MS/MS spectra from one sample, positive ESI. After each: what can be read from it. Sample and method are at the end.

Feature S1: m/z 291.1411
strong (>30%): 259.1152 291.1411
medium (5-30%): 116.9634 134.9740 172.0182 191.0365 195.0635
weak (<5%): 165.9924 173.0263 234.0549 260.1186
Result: Probably not a sample metabolite as such: iron adduct ion, FeC16H27O+. Confidence 0.69. Observed at 68 s.

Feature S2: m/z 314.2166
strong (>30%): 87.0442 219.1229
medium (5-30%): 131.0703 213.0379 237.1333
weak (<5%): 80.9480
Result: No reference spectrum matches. Formula: undetermined. Small ions: 87.0442 C4H7O2+. Observed at 69 s.

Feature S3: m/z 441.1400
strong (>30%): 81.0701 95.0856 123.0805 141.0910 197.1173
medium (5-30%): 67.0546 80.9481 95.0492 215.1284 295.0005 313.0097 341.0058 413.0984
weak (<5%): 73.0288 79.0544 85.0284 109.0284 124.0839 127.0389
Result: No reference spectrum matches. Candidate ion formulas, none certain: C20H25O11+ 0.29; C21H21N4O7+ 0.11. Small ions: 123.0805 C8H11O+, 95.0856 C7H11+, 95.0492 C6H7O+, 81.0701 C6H9+, 67.0546 C5H7+. Observed at 70 s.

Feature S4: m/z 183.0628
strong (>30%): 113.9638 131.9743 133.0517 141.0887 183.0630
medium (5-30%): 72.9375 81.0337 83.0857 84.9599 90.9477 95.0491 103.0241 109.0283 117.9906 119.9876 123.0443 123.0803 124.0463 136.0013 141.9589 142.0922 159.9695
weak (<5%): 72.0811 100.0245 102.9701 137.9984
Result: Ion formula probably C7H12NaO4+. Much of the strong signal is not assigned to this ion. Observed at 74 s.

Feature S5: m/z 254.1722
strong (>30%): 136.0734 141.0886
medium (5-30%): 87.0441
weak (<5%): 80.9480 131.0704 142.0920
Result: Ion formula probably C12H25NNaO3+. Confidence 0.51. Observed at 64 s.
Peak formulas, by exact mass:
  87.0441 C4H7O2+
  131.0704 C6H11O3+
  136.0734 C6H11NNaO+
  141.0886 C6H14NaO2+

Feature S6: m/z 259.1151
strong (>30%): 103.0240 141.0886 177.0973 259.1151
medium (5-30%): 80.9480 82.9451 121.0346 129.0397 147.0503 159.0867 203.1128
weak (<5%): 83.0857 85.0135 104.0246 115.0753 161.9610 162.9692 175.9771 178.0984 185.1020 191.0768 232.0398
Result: Composition C10H20NaO6+; not identified further. Another ion of the same compound would help confirm this. Observed at 68 s.

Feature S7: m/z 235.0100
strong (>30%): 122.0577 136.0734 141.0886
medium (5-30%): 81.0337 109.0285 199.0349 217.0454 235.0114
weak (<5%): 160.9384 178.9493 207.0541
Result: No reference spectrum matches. Formula: undetermined. Small ions: 81.0337 C5H5O+. Observed at 70 s.

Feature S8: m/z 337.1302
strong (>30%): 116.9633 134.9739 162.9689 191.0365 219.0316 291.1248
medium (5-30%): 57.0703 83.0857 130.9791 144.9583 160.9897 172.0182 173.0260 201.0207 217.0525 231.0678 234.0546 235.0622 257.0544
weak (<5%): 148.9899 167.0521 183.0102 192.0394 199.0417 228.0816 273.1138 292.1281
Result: Probably not a sample metabolite as such: iron adduct ion, FeC13H29O6+. Confidence 0.81. Observed at 65 s.

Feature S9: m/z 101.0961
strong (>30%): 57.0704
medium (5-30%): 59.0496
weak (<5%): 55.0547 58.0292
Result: C6H13O+; most likely C6H12O as [M+H]+. No structure assigned. Likely class: Organooxygen compounds. Confidence 0.88. Observed at 64 s.
Peak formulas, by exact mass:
  55.0547 C4H7+ loss of C2H6O
  57.0704 C4H9+ loss of C2H4O
  59.0496 C3H7O+ loss of C3H6
Possible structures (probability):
  n-Butyl vinyl ether, C=COCCCC as [M+H]+: 0.09
  2-Butoxyethanol, CCCCOCCO as [M+H-H2O]+: 0.04
  1-ethenoxy-2-methylpropane, C=COCC(C)C as [M+H]+: 0.04
  3-methylpentanal, CCC(C)CC=O as [M+H]+: 0.03
  3,3-Dimethylbutyraldehyde, CC(C)(C)CC=O as [M+H]+: 0.03
  none of these: 0.77

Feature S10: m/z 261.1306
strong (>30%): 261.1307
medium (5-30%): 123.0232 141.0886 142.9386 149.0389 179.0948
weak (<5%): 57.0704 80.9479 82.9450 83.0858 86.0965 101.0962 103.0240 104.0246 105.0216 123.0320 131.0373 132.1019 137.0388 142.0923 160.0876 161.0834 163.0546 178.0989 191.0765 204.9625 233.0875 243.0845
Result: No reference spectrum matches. Formula: undetermined. Small ions: 101.0962 C6H13O+, 86.0965 C5H12N+, 83.0858 C6H11+, 57.0704 C4H9+. Observed at 67 s.

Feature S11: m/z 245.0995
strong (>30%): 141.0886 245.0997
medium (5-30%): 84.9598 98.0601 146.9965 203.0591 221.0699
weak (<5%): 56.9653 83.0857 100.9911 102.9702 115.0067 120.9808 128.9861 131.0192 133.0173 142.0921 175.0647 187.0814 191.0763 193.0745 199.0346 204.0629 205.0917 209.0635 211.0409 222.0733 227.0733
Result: Composition C9H18NaO6+; not identified further. Another ion of the same compound would help confirm this. Observed at 73 s.

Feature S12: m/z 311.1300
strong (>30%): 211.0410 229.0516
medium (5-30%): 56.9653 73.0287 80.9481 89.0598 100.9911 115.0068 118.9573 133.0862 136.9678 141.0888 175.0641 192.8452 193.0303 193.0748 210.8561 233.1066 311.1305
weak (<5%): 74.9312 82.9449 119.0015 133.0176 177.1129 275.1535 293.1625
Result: Probably not a sample metabolite as such: calcium adduct ion, CaC12H28O4Cl+. Confidence 0.53. Observed at 74 s.

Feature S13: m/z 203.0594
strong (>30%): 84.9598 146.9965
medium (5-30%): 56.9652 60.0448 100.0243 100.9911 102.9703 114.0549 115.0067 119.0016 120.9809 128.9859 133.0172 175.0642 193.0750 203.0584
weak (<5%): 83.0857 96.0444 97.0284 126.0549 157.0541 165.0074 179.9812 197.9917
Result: Probably not a sample metabolite as such: calcium adduct ion, CaC7H15O4+. Confidence 0.83. Observed at 73 s.

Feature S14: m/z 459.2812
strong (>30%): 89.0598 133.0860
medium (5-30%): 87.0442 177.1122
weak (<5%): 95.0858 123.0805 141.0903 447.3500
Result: [M+H]+ of C20H42O11; best candidate, uncertain: decaethylene glycol, OCCOCCOCCOCCOCCOCCOCCOCCOCCOCCO. Likely class: Organooxygen compounds. Confidence 0.66. Observed at 69 s.
Peak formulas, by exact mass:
  87.0442 C4H7O2+
  89.0598 C4H9O2+
  123.0805 C8H11O+
  177.1122 C8H17O4+
Possible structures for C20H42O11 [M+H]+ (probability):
  decaethylene glycol, OCCOCCOCCOCCOCCOCCOCCOCCOCCOCCO: 0.66
  none of these: 0.34

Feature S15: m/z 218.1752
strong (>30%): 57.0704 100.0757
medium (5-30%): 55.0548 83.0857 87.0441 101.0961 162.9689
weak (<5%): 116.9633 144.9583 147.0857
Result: C11H24NO3+; most likely C11H23NO3 as [M+H]+. No structure assigned. Confidence 0.74. Observed at 63 s.
Peak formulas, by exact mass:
  55.0548 C4H7+
  57.0704 C4H9+
  83.0857 C6H11+
  87.0441 C4H7O2+
  100.0757 C5H10NO+
  101.0961 C6H13O+

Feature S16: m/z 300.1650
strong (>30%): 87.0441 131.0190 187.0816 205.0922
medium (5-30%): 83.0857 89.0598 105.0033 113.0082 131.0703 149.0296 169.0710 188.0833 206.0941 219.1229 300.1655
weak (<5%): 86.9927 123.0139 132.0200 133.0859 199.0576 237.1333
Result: Ion formula probably C11H26NO8+. Another ion of the same compound would help confirm this. Observed at 66 s.

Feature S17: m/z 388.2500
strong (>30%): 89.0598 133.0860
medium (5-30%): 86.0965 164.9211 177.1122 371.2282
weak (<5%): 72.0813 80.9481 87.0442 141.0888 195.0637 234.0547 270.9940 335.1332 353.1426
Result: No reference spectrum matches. Candidate ion formulas, none certain: C20H38NO4S+ 0.23. Small ions: 89.0598 C4H9O2+, 86.0965 C5H12N+. Observed at 74 s.

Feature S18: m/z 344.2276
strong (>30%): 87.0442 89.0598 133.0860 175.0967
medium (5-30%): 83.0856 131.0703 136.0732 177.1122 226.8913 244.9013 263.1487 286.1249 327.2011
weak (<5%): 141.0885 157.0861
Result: [M+NH4]+ of C14H30O8, probably heptaethylene glycol, OCCOCCOCCOCCOCCOCCOCCO. Likely class: Organooxygen compounds. Confidence 0.83. Observed at 68 s.
Peak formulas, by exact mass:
  83.0856 C6H11+
  87.0442 C4H7O2+
  89.0598 C4H9O2+ (*CCOCCO)
  131.0703 C6H11O3+
  175.0967 C8H15O4+
  177.1122 C8H17O4+ (*CCOCCOCCOCCO)
  263.1487 C12H23O6+ loss of C2H11NO2
  327.2011 C14H31O8+ loss of NH3
Possible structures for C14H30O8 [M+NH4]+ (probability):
  heptaethylene glycol, OCCOCCOCCOCCOCCOCCOCCO: 0.83
  none of these: 0.17

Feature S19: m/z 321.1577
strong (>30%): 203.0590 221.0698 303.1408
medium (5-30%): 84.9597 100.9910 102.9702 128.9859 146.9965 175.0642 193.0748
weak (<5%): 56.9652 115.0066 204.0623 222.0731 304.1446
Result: Probably not a sample metabolite as such: calcium adduct ion, CaC13H29O6+. Confidence 0.55. Observed at 75 s.

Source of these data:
Source given for the study: environmental samples
Mass spectrometer: Q Exactive
Preparation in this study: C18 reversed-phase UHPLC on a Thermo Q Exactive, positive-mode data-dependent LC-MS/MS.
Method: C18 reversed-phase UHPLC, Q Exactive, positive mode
Data set: EMP 500 Metabolomics
